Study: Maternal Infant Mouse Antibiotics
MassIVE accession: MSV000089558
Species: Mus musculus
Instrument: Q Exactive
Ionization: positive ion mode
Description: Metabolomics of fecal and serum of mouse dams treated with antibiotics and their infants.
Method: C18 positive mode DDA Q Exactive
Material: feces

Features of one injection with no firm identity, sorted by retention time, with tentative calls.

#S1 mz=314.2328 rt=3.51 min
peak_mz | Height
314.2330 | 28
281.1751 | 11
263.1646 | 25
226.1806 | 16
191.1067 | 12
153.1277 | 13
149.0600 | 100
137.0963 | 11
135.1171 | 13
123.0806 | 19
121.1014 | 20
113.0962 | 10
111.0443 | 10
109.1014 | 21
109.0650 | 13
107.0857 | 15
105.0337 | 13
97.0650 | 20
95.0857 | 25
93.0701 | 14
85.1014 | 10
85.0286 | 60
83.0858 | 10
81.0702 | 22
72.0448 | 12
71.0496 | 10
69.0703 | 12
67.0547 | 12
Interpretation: Best ion formula, uncertain: C17H32NO4+. Confidence 0.59.
Annotated peaks: 67.0547 C5H7+ | 69.0703 C5H9+ | 71.0496 C4H7O+ | 72.0448 C3H6NO+ | 81.0702 C6H9+ | 83.0858 C6H11+ | 85.0286 C4H5O2+ | 85.1014 C6H13+ | 93.0701 C7H9+ | 95.0857 C7H11+ | 97.0650 C6H9O+ | 105.0337 C7H5O+ | 107.0857 C8H11+ | 109.0650 C7H9O+ | 109.1014 C8H13+ | 111.0443 C6H7O2+ | 113.0962 C7H13O+ | 121.1014 C9H13+ | 123.0806 C8H11O+ | 135.1171 C10H15+ | 137.0963 C9H13O+ | 149.0600 C9H9O2+ | 153.1277 C10H17O+ | 226.1806 C13H24NO2+ | 314.2330 precursor

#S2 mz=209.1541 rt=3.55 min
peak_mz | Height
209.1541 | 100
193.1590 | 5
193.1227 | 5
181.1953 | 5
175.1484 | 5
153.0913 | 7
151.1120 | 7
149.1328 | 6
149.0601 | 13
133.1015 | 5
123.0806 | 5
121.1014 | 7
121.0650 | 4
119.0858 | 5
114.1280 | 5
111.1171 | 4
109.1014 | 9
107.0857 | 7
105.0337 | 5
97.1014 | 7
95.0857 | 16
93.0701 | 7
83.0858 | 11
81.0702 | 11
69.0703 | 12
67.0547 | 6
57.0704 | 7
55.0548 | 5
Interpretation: C13H21O2+; most likely C13H20O2 as [M+H]+. No structure assigned. Confidence 0.87.
Annotated peaks: 55.0548 C4H7+ | 57.0704 C4H9+ | 67.0547 C5H7+ | 69.0703 C5H9+ | 81.0702 C6H9+ | 83.0858 C6H11+ | 93.0701 C7H9+ | 95.0857 C7H11+ | 97.1014 C7H13+ | 105.0337 C7H5O+ | 107.0857 C8H11+ | 109.1014 C8H13+ | 111.1171 C8H15+ | 119.0858 C9H11+ | 121.0650 C8H9O+ | 121.1014 C9H13+ | 123.0806 C8H11O+ | 133.1015 C10H13+ | 149.1328 C11H17+ | 151.1120 C10H15O+ | 153.0913 C9H13O2+ | 193.1227 C12H17O2+ | 209.1541 precursor

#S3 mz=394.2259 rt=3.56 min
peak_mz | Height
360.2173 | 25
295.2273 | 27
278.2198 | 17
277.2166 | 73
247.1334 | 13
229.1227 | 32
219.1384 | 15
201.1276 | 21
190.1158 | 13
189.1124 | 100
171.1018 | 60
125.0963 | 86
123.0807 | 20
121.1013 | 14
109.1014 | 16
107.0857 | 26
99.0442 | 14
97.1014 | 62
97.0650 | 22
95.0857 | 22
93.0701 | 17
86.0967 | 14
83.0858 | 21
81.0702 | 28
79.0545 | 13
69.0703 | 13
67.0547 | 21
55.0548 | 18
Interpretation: Best ion formula, uncertain: C18H36NO6S+. A better scan would help confirm this. Confidence 0.76.
Annotated peaks: 55.0548 C4H7+ | 67.0547 C5H7+ | 69.0703 C5H9+ | 79.0545 C6H7+ | 81.0702 C6H9+ | 83.0858 C6H11+ | 93.0701 C7H9+ | 95.0857 C7H11+ | 97.0650 C6H9O+ | 97.1014 C7H13+ | 99.0442 C5H7O2+ | 107.0857 C8H11+ | 109.1014 C8H13+ | 121.1013 C9H13+ | 123.0807 C8H11O+ | 125.0963 C8H13O+ | 171.1018 C9H15O3+ | 189.1124 C9H17O4+ | 201.1276 C14H17O+ | 229.1227 C15H17O2+ | 247.1334 C15H19O3+ | 295.2273 C18H31O3+

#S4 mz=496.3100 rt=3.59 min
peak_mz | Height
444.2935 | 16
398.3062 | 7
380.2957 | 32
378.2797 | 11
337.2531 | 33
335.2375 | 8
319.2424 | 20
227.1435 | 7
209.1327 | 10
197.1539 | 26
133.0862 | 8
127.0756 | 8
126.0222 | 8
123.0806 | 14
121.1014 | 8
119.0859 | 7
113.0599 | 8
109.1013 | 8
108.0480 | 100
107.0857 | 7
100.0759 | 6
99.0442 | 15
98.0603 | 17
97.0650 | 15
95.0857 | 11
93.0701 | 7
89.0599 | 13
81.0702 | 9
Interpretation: Best ion formula, uncertain: C27H46NO5S+. Confidence 0.59.
Annotated peaks: 81.0702 C6H9+ | 93.0701 C7H9+ | 95.0857 C7H11+ | 97.0650 C6H9O+ | 98.0603 C5H8NO+ | 99.0442 C5H7O2+ | 100.0759 C5H10NO+ | 107.0857 C8H11+ | 108.0480 C3H10NOS+ | 109.1013 C8H13+ | 113.0599 C6H9O2+ | 119.0859 C9H11+ | 121.1014 C9H13+ | 123.0806 C8H11O+ | 126.0222 C2H8NO3S+ | 127.0756 C7H11O2+ | 197.1539 C12H21O2+ | 209.1327 C16H17+ | 227.1435 C16H19O+ | 319.2424 C24H31+ | 335.2375 C24H31O+ | 337.2531 C24H33O+ | 378.2797 C26H36NO+ | 380.2957 C26H38NO+ | 398.3062 C26H40NO2+

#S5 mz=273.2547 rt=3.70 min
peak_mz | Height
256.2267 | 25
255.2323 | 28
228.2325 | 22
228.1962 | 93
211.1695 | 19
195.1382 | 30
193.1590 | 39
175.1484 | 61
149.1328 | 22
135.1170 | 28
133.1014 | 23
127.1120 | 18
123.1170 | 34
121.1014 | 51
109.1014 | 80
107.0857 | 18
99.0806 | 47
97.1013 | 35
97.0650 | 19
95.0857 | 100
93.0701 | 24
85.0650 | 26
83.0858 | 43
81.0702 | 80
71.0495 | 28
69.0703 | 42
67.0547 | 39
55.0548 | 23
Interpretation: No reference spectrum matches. Formula candidates: C15H33N2O2+ 0.63. The first would be C15H32N2O2 as [M+H]+. If C15H33N2O2+: assigned ions: 256.2267 C15H30NO2+, 228.2325 C14H30NO+, 228.1962 C13H26NO2+, 149.1328 C11H17+, 135.1170 C10H15+, 133.1014 C10H13+, 127.1120 C8H15O+, 123.1170 C9H15+, 121.1014 C9H13+, 109.1014 C8H13+, 107.0857 C8H11+, 99.0806 C6H11O+, 97.1013 C7H13+, 97.0650 C6H9O+, 95.0857 C7H11+, 93.0701 C7H9+, 85.0650 C5H9O+, 83.0858 C6H11+, 81.0702 C6H9+, 71.0495 C4H7O+, 69.0703 C5H9+, 67.0547 C5H7+, 55.0548 C4H7+. Precursor loses CH3NO to 228.2325, C2H7N to 228.1962.

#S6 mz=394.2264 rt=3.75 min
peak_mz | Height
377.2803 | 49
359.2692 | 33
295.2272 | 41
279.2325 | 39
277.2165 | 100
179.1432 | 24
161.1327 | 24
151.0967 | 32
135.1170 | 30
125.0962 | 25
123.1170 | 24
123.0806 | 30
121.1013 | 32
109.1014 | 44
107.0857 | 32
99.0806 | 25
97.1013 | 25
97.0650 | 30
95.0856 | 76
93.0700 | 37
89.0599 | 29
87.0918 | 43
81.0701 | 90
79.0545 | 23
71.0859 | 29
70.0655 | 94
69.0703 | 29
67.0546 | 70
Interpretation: Ion formula C18H36NO6S+; adduct and structure open. A better scan would help confirm this. Confidence 0.95.
Annotated peaks: 67.0546 C5H7+ | 69.0703 C5H9+ | 71.0859 C5H11+ | 79.0545 C6H7+ | 81.0701 C6H9+ | 89.0599 C4H9O2+ | 93.0700 C7H9+ | 95.0856 C7H11+ | 97.0650 C6H9O+ | 97.1013 C7H13+ | 99.0806 C6H11O+ | 107.0857 C8H11+ | 109.1014 C8H13+ | 121.1013 C9H13+ | 123.0806 C8H11O+ | 123.1170 C9H15+ | 125.0962 C8H13O+ | 135.1170 C10H15+ | 151.0967 C6H15O4+ | 161.1327 C12H17+ | 179.1432 C12H19O+ | 295.2272 C18H31O3+

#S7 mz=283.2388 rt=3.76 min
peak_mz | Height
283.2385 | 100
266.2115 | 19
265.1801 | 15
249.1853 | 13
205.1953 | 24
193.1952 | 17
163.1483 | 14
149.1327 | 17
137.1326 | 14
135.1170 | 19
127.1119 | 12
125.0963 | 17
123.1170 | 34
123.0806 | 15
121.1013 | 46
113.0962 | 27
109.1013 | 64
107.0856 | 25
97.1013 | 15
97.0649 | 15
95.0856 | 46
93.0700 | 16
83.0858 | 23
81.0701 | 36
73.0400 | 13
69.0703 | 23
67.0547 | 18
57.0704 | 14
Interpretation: C16H31N2O2+; most likely C16H30N2O2 as [M+H]+. No structure assigned. A better scan would help confirm this. Confidence 0.76.
Annotated peaks: 57.0704 C4H9+ | 67.0547 C5H7+ | 69.0703 C5H9+ | 73.0400 C2H5N2O+ | 81.0701 C6H9+ | 83.0858 C6H11+ | 93.0700 C7H9+ | 95.0856 C7H11+ | 97.0649 C6H9O+ | 97.1013 C7H13+ | 107.0856 C8H11+ | 109.1013 C8H13+ | 113.0962 C7H13O+ | 121.1013 C9H13+ | 123.0806 C8H11O+ | 123.1170 C9H15+ | 125.0963 C8H13O+ | 127.1119 C8H15O+ | 135.1170 C10H15+ | 137.1326 C10H17+ | 149.1327 C11H17+ | 163.1483 C12H19+ | 193.1952 C14H25+ | 205.1953 C15H25+ | 266.2115 C16H28NO2+ | 283.2385 precursor

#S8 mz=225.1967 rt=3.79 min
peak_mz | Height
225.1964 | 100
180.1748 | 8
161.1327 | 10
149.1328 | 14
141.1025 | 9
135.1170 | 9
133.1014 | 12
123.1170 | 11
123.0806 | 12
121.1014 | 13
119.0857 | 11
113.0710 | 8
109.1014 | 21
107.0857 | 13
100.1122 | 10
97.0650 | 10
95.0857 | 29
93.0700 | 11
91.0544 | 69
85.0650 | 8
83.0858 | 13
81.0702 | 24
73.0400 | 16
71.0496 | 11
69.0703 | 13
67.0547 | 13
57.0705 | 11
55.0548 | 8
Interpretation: C13H25N2O+; most likely C13H24N2O as [M+H]+. No structure assigned. A better scan would help confirm this. Confidence 0.81.
Annotated peaks: 55.0548 C4H7+ | 57.0705 C4H9+ | 67.0547 C5H7+ | 69.0703 C5H9+ | 71.0496 C4H7O+ | 73.0400 C2H5N2O+ | 81.0702 C6H9+ | 83.0858 C6H11+ | 85.0650 C5H9O+ | 91.0544 C7H7+ | 93.0700 C7H9+ | 95.0857 C7H11+ | 97.0650 C6H9O+ | 100.1122 C6H14N+ | 107.0857 C8H11+ | 109.1014 C8H13+ | 113.0710 C5H9N2O+ | 119.0857 C9H11+ | 121.1014 C9H13+ | 123.0806 C8H11O+ | 123.1170 C9H15+ | 133.1014 C10H13+ | 135.1170 C10H15+ | 141.1025 C7H13N2O+ | 149.1328 C11H17+ | 161.1327 C12H17+ | 180.1748 C12H22N+ | 225.1964 precursor
